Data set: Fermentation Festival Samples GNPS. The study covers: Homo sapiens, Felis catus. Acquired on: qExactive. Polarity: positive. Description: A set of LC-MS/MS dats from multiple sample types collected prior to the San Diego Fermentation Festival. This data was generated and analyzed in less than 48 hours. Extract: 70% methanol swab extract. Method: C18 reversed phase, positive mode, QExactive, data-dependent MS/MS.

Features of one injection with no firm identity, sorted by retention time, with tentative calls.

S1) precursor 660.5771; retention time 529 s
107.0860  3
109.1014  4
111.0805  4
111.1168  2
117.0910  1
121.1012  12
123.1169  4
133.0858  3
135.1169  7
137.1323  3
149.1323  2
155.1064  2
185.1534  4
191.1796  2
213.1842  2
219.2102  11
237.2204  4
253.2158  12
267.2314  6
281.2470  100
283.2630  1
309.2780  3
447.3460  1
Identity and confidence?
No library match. No confident formula. Fragments with one fitting formula: 135.1169 C10H15+.

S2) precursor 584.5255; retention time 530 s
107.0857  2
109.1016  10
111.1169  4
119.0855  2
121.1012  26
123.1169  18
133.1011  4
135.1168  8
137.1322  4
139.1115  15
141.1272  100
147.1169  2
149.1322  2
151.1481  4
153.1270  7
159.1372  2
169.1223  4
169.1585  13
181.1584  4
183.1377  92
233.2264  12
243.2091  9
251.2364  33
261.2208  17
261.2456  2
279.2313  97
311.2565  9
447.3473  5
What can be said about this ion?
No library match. No confident formula. Fragments with one fitting formula: 169.1585 C11H21O+, 141.1272 C9H17O+, 139.1115 C9H15O+, 135.1168 C10H15+, 123.1169 C9H15+, 109.1016 C8H13+.

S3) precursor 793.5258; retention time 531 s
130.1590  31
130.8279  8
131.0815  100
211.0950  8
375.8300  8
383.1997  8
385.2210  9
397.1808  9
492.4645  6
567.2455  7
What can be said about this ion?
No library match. No confident formula. Fragments with one fitting formula: 131.0815 C5H11N2O2+, 130.1590 C8H20N+.

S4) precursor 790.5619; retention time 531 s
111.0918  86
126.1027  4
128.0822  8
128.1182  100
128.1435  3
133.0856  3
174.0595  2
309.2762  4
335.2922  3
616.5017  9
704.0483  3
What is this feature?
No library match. No confident formula. Fragments with one fitting formula: 128.1182 C6H14N3+, 111.0918 C6H11N2+.

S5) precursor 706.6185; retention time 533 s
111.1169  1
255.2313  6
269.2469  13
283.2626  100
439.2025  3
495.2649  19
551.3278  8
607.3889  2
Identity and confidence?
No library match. No confident formula.

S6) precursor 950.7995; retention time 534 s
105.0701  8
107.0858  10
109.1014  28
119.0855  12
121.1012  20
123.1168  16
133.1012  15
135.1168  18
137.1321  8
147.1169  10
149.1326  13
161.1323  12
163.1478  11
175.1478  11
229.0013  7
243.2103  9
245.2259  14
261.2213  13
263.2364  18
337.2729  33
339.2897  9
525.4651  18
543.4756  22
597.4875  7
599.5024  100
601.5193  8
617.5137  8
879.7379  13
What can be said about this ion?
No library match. No confident formula. Fragments with one fitting formula: 163.1478 C12H19+, 161.1323 C12H17+, 149.1326 C11H17+, 147.1169 C11H15+, 137.1321 C10H17+, 135.1168 C10H15+, 133.1012 C10H13+, 123.1168 C9H15+, 119.0855 C9H11+, 109.1014 C8H13+, 107.0858 C8H11+, 105.0701 C8H9+.

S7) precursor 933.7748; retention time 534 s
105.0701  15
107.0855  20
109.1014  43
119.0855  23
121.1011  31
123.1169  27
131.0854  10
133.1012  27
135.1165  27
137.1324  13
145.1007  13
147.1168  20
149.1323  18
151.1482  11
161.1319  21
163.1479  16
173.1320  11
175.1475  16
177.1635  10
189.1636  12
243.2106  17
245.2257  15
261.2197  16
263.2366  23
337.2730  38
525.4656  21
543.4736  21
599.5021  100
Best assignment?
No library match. No confident formula. Fragments with one fitting formula: 173.1320 C13H17+, 163.1479 C12H19+, 161.1319 C12H17+, 151.1482 C11H19+, 149.1323 C11H17+, 147.1168 C11H15+, 145.1007 C11H13+, 137.1324 C10H17+, 135.1165 C10H15+, 133.1012 C10H13+, 131.0854 C10H11+, 123.1169 C9H15+, 119.0855 C9H11+, 109.1014 C8H13+, 107.0855 C8H11+, 105.0701 C8H9+.

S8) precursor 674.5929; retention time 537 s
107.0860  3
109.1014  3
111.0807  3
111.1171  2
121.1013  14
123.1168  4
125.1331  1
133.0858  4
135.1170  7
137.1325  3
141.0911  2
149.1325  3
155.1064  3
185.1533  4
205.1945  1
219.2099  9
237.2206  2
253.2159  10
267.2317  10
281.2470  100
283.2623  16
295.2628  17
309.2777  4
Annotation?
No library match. No confident formula. Fragments with one fitting formula: 135.1170 C10H15+.

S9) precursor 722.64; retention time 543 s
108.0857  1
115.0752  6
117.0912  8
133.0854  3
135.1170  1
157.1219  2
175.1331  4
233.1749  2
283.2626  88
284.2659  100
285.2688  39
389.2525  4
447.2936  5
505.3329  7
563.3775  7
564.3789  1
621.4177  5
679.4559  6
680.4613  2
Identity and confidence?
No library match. No confident formula. Fragments with one fitting formula: 117.0912 C6H13O2+, 115.0752 C6H11O2+.

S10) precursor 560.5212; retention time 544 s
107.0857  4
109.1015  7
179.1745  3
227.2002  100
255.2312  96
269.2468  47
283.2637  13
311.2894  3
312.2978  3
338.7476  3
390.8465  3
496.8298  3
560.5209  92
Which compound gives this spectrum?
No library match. No confident formula. Fragments with one fitting formula: 109.1015 C8H13+.

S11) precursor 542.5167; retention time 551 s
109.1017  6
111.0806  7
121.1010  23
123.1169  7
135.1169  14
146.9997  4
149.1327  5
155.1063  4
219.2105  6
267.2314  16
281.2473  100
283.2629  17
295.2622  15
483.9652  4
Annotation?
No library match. No confident formula. Fragments with one fitting formula: 135.1169 C10H15+, 123.1169 C9H15+, 111.0806 C7H11O+, 109.1017 C8H13+.

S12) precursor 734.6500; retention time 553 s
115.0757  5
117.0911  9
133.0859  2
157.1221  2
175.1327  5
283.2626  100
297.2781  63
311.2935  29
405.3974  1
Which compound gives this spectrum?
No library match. No confident formula. Fragments with one fitting formula: 117.0911 C6H13O2+.

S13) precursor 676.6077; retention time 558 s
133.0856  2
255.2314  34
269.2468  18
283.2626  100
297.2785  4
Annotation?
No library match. No confident formula.

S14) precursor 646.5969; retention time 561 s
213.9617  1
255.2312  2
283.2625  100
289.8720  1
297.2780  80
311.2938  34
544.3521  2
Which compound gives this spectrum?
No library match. No confident formula.

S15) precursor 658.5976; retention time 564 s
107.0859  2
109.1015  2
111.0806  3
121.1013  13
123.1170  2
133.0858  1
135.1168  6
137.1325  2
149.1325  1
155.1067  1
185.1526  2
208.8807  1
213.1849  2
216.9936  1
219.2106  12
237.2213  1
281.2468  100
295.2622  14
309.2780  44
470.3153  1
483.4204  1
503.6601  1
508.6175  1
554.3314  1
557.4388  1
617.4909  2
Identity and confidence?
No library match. No confident formula. Fragments with one fitting formula: 135.1168 C10H15+.

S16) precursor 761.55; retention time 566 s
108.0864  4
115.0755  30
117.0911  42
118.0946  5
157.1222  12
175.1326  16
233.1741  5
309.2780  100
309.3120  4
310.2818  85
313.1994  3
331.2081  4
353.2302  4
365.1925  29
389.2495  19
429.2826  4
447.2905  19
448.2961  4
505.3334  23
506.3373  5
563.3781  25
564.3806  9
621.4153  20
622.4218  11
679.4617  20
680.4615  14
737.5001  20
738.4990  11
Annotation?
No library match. No confident formula. Fragments with one fitting formula: 157.1222 C9H17O2+, 117.0911 C6H13O2+, 115.0755 C6H11O2+.

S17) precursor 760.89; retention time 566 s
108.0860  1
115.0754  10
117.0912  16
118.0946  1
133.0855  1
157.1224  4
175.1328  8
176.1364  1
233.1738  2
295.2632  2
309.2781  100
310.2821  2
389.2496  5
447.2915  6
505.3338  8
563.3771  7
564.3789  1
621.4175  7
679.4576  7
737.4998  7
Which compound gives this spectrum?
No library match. No confident formula. Fragments with one fitting formula: 117.0912 C6H13O2+, 115.0754 C6H11O2+.

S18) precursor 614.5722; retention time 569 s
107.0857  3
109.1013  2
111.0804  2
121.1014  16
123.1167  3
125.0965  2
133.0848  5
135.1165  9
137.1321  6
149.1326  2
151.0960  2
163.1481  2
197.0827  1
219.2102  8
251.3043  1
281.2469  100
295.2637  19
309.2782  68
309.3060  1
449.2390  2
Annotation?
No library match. No confident formula. Fragments with one fitting formula: 137.1321 C10H17+, 135.1165 C10H15+.

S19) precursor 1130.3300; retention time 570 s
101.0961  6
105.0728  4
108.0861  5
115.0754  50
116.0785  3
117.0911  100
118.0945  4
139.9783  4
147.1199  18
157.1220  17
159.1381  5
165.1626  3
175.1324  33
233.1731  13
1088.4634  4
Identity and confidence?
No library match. No confident formula. Fragments with one fitting formula: 157.1220 C9H17O2+, 117.0911 C6H13O2+, 115.0754 C6H11O2+, 101.0961 C6H13O+.
